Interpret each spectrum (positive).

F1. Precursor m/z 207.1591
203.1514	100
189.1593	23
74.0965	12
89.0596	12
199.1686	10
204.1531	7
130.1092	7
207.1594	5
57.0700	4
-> Small ions: 89.0596 C4H9O2+, 74.0965 C4H12N+. No formula scored well. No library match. tR 16.2 min.

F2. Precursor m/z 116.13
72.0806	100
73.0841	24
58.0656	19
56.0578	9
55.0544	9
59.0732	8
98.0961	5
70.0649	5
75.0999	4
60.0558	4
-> Small ions: 72.0806 C4H10N+, 58.0656 C3H8N+. No formula scored well. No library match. tR 16.2 min.

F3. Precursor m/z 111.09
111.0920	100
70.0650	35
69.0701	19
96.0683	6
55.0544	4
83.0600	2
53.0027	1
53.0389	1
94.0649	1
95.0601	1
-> Small ions: 83.0600 C4H7N2+, 70.0650 C4H8N+, 69.0701 C5H9+, 55.0544 C4H7+. No formula scored well. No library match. tR 16.2 min.

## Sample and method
Organism: Homo sapiens
Instrument: Q Exactive
Preparation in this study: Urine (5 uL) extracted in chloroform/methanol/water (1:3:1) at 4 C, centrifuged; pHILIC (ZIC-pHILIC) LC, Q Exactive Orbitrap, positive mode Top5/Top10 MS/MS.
Sample: method: pHILIC, Q Exactive, positive mode MS/MS; material: urine; clinical group: resistant hypertension patients; smoking: NonSmoker; extract: chloroform/methanol/water (1:3:1)
Dataset: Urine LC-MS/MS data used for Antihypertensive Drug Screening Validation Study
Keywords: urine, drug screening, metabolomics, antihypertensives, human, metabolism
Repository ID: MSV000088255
